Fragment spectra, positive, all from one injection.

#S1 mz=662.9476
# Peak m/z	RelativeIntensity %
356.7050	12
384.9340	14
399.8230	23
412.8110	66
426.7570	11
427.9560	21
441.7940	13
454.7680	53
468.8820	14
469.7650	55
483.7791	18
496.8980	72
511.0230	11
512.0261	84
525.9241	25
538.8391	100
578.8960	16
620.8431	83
Reads as inorganic or metal-containing ion. Observed at 1056 s.

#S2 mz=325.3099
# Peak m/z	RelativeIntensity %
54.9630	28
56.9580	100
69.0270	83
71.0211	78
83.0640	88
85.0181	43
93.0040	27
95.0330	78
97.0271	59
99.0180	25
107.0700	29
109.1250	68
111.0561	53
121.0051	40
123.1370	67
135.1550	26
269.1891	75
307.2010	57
Formula: undetermined. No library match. Observed at 1057 s.

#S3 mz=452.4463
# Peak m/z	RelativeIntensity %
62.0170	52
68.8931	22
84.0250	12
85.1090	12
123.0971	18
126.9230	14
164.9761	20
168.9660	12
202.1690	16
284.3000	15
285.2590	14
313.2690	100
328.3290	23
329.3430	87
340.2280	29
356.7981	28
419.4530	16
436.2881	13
Composition C29H58NO2+; not identified further. A better scan would help confirm this. Some main peaks are unassigned, so the spectrum may be mixed. Observed at 1056 s.

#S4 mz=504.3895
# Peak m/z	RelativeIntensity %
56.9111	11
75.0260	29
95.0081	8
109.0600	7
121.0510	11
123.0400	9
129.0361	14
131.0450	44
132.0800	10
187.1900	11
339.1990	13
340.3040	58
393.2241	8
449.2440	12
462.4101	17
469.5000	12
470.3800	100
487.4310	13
Composition C27H54NO7+; not identified further. A better scan would help confirm this. Observed at 1056 s.

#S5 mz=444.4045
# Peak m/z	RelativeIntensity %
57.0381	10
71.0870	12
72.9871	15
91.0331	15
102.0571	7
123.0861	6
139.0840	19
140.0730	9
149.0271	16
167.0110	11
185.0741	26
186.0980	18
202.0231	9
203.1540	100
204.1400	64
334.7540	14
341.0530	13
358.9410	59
Tentative composition C26H54NO4+. A better scan would help confirm this. Some main peaks are unassigned, so the spectrum may be mixed. Observed at 1059 s.

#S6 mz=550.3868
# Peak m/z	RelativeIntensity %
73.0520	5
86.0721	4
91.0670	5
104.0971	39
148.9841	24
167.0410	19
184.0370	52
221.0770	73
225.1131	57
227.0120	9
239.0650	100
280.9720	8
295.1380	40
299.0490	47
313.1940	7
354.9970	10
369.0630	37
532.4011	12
Tentative composition C28H57NO7P+. A better scan would help confirm this. Some main peaks are unassigned, so the spectrum may be mixed. Observed at 1058 s.

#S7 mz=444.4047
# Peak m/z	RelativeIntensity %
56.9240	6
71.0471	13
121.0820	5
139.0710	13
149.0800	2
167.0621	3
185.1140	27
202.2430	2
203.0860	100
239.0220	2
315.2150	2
Tentative composition C26H54NO4+. Observed at 1058 s.

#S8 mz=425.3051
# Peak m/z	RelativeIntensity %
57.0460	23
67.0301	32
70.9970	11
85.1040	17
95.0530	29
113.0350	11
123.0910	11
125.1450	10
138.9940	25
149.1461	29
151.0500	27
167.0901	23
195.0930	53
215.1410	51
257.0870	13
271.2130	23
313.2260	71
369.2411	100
Tentative composition C28H41O3+. A better scan would help confirm this. Some main peaks are unassigned, so the spectrum may be mixed. Observed at 1058 s.

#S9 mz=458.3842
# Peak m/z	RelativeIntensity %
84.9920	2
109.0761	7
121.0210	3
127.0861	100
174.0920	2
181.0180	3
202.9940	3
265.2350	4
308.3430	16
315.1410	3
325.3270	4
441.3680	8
Formula: undetermined. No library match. Observed at 1056 s.

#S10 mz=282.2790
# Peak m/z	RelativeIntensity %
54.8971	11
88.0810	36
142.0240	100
Tentative composition C18H36NO+. Some main peaks are unassigned, so the spectrum may be mixed. Observed at 1058 s.

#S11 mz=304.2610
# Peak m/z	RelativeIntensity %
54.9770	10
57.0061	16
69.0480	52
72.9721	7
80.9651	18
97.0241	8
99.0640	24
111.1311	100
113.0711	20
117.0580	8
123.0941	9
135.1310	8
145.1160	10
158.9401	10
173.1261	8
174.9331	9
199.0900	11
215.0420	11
Tentative composition C18H35NNaO+. Another ion of the same compound would help confirm this. Some main peaks are unassigned, so the spectrum may be mixed. Observed at 1058 s.

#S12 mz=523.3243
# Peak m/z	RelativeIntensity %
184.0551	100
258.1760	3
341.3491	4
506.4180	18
Composition C27H48NaO8+; not identified further. A better scan would help confirm this. Observed at 1058 s.

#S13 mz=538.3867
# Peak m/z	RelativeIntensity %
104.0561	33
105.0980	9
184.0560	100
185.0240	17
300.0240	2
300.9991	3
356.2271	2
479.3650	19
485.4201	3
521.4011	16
Composition C27H57NO7P+; not identified further. A better scan would help confirm this. Observed at 1056 s.

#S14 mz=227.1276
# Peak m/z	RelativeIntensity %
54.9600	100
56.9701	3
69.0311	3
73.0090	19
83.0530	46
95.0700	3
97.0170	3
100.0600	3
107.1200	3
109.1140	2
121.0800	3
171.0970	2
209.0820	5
Composition C12H19O4+; not identified further. A better scan would help confirm this. Some main peaks are unassigned, so the spectrum may be mixed. Observed at 1058 s.

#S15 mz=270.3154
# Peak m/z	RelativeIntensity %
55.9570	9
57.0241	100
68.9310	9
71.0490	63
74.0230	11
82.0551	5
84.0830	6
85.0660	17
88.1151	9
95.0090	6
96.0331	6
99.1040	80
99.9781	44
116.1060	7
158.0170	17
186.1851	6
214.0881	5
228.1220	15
Tentative composition C18H40N+. Observed at 1058 s.

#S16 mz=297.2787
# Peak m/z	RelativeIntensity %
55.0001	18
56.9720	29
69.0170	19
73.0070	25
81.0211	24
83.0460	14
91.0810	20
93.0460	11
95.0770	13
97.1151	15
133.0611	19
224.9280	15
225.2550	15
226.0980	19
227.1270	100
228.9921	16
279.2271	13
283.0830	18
Formula: undetermined. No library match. Observed at 1056 s.

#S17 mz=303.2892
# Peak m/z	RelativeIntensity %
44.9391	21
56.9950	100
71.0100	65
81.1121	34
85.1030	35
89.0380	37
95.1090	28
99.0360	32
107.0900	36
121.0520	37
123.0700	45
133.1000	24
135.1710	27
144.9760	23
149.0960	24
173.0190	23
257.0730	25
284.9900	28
Formula: undetermined. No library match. Observed at 1056 s.

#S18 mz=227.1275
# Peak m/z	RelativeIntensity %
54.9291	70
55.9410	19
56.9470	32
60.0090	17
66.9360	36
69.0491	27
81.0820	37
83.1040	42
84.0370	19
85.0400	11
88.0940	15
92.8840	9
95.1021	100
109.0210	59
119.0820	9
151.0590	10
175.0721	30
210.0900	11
Composition C12H19O4+; not identified further. A better scan would help confirm this. Some main peaks are unassigned, so the spectrum may be mixed. Observed at 1059 s.

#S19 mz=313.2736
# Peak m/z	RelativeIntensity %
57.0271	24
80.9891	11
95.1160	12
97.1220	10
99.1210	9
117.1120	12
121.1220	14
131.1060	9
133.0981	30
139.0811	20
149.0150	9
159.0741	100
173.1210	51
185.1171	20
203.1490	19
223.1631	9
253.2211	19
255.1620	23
Tentative composition C19H37O3+. Some main peaks are unassigned, so the spectrum may be mixed. Observed at 1056 s.

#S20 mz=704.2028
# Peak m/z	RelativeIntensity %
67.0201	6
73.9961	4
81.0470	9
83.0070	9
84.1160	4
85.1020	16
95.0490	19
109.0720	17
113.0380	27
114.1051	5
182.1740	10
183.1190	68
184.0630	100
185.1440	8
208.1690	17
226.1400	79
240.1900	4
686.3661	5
Formula: undetermined. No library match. Observed at 1059 s.

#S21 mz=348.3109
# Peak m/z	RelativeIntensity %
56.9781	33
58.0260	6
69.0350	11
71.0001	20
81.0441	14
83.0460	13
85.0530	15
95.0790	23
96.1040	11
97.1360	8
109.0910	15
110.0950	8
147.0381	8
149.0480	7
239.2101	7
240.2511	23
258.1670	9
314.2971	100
Tentative composition C19H42NO4+. A better scan would help confirm this. Some main peaks are unassigned, so the spectrum may be mixed. Observed at 1056 s.

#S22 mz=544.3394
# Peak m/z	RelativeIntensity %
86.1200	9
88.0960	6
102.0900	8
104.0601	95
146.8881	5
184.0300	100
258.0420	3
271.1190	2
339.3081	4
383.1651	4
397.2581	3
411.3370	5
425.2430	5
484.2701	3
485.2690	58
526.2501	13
Tentative composition C28H51NO7P+. A better scan would help confirm this. Observed at 1059 s.

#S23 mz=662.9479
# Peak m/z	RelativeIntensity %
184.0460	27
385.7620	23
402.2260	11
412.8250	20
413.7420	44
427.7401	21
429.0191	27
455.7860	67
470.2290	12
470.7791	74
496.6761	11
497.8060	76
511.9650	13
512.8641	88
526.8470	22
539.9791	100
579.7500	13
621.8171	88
Reads as inorganic or metal-containing ion. Observed at 1058 s.

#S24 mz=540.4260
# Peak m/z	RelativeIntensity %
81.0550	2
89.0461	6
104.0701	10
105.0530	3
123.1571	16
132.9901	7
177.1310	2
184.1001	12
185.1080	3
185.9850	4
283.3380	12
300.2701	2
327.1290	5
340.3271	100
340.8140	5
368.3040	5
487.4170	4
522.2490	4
Tentative composition C31H58NO6+. Some main peaks are unassigned, so the spectrum may be mixed. Observed at 1058 s.

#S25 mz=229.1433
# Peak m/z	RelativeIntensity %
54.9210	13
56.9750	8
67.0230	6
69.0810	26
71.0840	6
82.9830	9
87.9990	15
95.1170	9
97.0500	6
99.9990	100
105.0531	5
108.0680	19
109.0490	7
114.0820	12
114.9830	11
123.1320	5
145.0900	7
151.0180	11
Formula: undetermined. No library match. Observed at 1058 s.

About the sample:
Sample origin: Homo sapiens
MS platform: Orbitrap Eclipse
Study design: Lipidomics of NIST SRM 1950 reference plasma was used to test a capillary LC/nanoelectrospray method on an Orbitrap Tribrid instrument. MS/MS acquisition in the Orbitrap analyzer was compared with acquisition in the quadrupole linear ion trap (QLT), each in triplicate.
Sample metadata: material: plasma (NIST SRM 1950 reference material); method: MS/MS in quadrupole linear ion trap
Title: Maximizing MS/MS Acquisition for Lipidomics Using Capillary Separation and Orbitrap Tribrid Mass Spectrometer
Keywords: lipidomics, nanoLC, tribrid instrument
Repository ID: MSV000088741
